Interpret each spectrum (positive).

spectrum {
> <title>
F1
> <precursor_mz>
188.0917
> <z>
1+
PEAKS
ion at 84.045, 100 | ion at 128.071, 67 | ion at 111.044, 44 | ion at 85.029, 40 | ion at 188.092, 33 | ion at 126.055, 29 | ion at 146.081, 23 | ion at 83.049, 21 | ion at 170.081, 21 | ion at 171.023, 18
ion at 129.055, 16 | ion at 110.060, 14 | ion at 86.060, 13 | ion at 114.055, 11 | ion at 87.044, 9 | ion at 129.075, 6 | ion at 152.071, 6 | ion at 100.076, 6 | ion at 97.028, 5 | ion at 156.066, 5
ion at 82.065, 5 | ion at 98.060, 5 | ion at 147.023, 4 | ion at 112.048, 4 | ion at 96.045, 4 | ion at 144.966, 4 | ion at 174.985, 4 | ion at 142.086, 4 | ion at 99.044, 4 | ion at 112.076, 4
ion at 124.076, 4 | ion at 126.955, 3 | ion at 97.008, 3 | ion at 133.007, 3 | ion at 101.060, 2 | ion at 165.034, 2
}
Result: Low-mass fragments fit 146.081 C6H12NO3+, 114.055 C5H8NO2+, 87.044 C4H7O2+, 86.060 C4H8NO+, 85.029 C4H5O2+, 84.045 C4H6NO+, 82.065 C5H8N+. Formula: undetermined. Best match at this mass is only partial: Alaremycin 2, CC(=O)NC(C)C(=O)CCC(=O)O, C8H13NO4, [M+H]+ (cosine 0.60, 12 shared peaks). Retention 1.0 min.

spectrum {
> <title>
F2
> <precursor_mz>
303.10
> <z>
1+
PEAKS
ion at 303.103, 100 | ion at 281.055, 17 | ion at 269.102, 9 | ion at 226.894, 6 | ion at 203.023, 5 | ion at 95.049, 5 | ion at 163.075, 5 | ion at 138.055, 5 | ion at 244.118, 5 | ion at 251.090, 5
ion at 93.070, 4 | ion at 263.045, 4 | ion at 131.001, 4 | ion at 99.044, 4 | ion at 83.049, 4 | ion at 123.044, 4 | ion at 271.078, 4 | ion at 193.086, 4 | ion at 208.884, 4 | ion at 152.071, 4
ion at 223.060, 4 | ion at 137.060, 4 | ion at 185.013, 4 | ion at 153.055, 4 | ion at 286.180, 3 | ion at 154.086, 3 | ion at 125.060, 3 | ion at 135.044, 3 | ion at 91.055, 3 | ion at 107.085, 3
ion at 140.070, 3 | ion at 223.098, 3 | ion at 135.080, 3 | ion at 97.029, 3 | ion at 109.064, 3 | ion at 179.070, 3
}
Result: Low-mass fragments fit 93.070 C7H9+, 91.055 C7H7+. Formula: undetermined. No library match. Retention 1.1 min.

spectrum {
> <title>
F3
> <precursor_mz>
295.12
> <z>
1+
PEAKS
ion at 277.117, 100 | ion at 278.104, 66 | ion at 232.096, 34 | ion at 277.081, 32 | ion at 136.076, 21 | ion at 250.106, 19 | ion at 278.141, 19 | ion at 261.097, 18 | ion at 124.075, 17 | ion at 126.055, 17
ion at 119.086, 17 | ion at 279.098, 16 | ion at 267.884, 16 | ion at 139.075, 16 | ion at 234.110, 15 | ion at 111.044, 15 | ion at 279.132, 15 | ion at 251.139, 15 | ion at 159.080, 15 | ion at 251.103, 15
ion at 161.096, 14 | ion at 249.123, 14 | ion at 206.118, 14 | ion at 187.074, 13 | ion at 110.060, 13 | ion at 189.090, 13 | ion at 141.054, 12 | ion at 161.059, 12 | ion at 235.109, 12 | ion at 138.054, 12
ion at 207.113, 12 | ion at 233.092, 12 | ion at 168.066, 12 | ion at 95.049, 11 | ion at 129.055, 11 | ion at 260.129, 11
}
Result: Low-mass fragments fit 119.086 C9H11+. Formula: undetermined. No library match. Retention 1.3 min.

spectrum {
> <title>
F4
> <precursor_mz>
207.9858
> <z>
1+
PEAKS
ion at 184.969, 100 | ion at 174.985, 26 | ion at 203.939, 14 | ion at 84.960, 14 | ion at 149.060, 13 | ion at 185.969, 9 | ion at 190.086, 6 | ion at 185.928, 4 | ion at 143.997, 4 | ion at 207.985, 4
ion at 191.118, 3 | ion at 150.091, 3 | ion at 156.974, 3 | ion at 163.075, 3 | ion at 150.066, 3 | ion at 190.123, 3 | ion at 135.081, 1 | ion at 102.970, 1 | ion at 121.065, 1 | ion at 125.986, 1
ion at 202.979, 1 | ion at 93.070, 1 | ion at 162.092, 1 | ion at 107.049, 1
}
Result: Likely inorganic or metal-containing ion. (p = 0.80). Retention 1.7 min.

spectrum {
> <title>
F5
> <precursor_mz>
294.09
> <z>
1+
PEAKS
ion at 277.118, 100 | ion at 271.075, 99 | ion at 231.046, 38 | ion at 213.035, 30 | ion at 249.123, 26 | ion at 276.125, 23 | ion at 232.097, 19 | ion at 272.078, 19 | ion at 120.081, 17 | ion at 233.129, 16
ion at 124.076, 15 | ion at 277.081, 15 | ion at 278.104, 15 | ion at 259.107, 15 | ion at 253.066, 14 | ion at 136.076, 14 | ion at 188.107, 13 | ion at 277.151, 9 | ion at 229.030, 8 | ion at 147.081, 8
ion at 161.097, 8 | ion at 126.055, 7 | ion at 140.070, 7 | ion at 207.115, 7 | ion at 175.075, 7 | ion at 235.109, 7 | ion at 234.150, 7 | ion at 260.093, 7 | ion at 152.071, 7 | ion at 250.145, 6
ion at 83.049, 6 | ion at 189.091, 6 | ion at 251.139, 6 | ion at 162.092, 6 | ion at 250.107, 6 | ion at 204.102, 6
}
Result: Low-mass fragments fit 120.081 C8H10N+. Formula: undetermined. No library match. Retention 2.0 min.

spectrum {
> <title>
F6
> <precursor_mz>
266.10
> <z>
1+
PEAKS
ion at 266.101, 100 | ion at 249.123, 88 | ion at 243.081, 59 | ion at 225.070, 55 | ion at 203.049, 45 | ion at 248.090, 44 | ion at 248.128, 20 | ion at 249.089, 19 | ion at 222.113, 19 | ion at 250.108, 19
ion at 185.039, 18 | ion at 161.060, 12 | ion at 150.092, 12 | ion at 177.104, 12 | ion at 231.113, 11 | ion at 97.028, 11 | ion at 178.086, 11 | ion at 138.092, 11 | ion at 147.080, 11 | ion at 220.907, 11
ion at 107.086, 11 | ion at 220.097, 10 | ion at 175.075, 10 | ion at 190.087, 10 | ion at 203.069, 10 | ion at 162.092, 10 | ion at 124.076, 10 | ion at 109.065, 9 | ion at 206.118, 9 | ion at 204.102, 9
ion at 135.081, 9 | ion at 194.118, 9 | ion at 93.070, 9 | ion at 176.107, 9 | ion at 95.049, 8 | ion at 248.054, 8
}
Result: Low-mass fragments fit 107.086 C8H11+, 93.070 C7H9+. Formula: undetermined. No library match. Retention 2.0 min.

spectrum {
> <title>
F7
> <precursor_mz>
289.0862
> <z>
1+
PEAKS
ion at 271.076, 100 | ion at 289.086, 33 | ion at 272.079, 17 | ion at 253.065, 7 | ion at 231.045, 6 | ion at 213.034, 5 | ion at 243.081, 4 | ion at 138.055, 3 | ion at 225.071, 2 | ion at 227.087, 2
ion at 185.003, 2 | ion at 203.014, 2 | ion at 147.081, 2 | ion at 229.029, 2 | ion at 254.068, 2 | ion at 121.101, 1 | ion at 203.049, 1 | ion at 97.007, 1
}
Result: Formula: undetermined. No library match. Retention 2.0 min.

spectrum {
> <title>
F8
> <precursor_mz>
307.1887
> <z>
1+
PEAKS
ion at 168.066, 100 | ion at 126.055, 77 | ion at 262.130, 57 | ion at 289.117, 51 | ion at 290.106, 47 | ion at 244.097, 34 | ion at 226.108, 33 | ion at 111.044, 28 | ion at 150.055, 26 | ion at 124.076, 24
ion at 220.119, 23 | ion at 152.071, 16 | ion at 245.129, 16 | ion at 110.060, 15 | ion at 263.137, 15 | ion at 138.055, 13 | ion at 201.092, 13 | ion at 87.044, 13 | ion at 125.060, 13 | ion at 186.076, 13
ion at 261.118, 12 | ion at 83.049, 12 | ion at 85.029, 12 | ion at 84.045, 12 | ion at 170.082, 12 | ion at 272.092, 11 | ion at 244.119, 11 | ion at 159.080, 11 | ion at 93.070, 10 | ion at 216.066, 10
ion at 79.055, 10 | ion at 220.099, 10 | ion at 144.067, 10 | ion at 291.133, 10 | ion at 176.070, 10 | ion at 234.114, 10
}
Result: Low-mass fragments fit 93.070 C7H9+, 87.044 C4H7O2+, 85.029 C4H5O2+, 84.045 C4H6NO+, 79.055 C6H7+. Formula: undetermined. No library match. Retention 2.1 min.

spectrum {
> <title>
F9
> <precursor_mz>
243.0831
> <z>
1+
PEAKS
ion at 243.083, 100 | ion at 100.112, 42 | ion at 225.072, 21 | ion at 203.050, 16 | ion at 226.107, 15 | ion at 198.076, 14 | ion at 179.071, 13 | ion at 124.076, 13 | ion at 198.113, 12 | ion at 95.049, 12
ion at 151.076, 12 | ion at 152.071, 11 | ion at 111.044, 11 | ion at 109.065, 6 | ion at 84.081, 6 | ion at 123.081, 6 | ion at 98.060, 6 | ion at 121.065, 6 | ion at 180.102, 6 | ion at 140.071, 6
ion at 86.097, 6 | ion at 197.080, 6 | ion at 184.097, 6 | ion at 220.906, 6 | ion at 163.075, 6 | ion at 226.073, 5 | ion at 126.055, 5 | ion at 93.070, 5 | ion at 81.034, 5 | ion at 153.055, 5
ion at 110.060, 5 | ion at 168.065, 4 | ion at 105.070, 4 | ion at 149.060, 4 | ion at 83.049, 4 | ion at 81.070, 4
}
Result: Low-mass fragments fit 105.070 C8H9+, 93.070 C7H9+, 81.070 C6H9+. Formula: undetermined. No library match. Retention 2.2 min.

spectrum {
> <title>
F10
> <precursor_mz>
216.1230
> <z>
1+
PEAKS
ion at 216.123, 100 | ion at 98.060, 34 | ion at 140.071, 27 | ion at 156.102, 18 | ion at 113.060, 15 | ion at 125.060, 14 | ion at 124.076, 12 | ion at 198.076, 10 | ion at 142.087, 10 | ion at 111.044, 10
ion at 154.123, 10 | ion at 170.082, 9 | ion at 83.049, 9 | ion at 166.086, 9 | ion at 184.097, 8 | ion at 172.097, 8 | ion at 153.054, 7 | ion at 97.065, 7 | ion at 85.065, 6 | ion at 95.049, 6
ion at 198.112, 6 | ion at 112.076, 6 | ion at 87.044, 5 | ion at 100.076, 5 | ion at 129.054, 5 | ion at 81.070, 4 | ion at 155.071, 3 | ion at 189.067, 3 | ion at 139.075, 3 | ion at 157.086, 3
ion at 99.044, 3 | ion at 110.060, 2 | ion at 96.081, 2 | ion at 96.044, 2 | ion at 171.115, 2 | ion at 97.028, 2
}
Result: Low-mass fragments fit 96.081 C6H10N+, 87.044 C4H7O2+, 81.070 C6H9+. Formula: undetermined. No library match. Retention 2.2 min.

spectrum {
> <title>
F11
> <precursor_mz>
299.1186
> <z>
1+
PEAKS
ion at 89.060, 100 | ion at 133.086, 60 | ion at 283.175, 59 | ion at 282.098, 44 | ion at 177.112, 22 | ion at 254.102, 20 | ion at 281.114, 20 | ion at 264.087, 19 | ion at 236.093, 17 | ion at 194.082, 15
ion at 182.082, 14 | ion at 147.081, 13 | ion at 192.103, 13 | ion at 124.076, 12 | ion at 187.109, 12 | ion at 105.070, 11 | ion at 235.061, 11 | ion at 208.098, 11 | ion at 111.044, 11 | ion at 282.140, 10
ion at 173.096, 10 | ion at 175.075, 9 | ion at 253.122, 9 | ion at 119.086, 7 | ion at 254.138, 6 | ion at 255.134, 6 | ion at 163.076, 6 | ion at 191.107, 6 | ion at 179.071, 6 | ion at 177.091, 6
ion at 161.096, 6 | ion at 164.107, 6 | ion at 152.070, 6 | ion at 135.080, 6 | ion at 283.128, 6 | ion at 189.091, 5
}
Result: Likely calcium adduct ion: CaC10H27O5S+. (p = 0.58). Retention 2.3 min.

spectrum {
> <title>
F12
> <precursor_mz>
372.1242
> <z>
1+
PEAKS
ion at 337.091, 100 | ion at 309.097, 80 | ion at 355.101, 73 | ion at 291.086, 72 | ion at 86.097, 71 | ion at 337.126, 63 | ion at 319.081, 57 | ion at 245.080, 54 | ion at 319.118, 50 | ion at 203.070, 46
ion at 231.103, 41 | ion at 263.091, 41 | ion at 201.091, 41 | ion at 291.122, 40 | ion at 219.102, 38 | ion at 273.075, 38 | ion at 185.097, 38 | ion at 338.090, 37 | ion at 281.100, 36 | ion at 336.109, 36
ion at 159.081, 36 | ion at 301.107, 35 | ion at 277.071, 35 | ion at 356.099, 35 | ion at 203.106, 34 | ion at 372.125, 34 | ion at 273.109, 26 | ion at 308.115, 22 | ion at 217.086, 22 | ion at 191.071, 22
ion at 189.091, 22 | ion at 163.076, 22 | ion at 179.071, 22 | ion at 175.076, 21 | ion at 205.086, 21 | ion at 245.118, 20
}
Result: Low-mass fragments fit 86.097 C5H12N+. Formula: undetermined. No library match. Retention 2.5 min.

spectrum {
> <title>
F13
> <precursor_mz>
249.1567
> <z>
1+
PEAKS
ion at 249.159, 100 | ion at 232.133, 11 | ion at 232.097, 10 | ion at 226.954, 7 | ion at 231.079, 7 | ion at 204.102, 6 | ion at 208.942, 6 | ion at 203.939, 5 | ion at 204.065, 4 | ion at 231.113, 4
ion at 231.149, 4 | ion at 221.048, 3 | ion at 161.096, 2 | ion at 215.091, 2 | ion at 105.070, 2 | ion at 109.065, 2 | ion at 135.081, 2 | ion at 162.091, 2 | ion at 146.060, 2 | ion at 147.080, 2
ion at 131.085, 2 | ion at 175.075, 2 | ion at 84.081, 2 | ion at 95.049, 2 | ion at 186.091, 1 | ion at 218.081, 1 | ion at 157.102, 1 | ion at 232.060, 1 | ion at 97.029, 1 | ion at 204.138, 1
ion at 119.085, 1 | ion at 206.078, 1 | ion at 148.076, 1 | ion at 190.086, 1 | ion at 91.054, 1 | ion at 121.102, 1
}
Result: Low-mass fragments fit 121.102 C9H13+, 84.081 C5H10N+. Formula: undetermined. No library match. Retention 3.0 min.

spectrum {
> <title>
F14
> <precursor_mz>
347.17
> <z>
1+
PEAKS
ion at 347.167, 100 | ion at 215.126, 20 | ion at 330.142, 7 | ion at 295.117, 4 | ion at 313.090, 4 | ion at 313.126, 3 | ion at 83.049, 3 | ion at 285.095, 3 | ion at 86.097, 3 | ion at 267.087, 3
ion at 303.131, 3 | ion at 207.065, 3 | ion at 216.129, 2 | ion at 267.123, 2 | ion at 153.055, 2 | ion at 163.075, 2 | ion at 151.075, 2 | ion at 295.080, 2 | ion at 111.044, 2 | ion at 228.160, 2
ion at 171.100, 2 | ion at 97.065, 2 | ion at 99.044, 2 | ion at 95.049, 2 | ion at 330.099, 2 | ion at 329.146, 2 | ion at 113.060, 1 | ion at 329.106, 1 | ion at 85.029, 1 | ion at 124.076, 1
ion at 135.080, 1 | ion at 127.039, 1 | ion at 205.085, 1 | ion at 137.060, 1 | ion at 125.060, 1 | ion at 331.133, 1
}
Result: Low-mass fragments fit 86.097 C5H12N+, 85.029 C4H5O2+. Formula: undetermined. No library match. Retention 3.4 min.

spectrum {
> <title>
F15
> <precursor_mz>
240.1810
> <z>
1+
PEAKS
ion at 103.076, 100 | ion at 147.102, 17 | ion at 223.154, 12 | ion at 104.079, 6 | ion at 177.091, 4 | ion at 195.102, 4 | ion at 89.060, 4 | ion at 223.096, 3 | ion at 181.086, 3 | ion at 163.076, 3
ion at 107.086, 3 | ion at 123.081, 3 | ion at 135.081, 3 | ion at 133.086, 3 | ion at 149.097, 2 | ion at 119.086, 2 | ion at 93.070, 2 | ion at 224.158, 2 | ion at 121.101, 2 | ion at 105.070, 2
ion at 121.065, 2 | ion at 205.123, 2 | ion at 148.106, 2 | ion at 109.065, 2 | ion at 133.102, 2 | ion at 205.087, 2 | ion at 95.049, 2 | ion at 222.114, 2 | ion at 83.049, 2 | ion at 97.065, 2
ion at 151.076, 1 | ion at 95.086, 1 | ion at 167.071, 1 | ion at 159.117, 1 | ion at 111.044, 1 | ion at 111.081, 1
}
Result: Formula: undetermined. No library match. Retention 3.7 min.

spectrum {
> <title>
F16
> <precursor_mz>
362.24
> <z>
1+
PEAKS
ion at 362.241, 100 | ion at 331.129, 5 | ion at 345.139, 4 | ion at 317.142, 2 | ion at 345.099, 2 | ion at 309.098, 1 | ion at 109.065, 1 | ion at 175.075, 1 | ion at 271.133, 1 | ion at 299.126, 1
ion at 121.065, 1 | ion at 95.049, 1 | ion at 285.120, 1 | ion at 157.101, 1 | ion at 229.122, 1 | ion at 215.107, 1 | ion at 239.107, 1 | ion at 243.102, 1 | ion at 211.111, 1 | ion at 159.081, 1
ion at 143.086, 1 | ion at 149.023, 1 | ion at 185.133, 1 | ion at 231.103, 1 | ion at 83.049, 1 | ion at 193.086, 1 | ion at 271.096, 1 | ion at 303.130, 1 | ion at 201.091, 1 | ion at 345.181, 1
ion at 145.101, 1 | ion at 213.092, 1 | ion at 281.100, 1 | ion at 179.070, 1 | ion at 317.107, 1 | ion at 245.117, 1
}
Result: Low-mass fragments fit 145.101 C11H13+, 143.086 C11H11+. Formula: undetermined. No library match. Retention 3.8 min.

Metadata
Source given for the study: environmental samples
MS platform: Q Exactive
Preparation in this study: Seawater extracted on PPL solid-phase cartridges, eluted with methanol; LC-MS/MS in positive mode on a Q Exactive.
Method: positive mode
Extract: PPL solid-phase extraction
Material: seawater dissolved organic matter
Title: Marine DOM Hawaii K-Bay Survey
Tags: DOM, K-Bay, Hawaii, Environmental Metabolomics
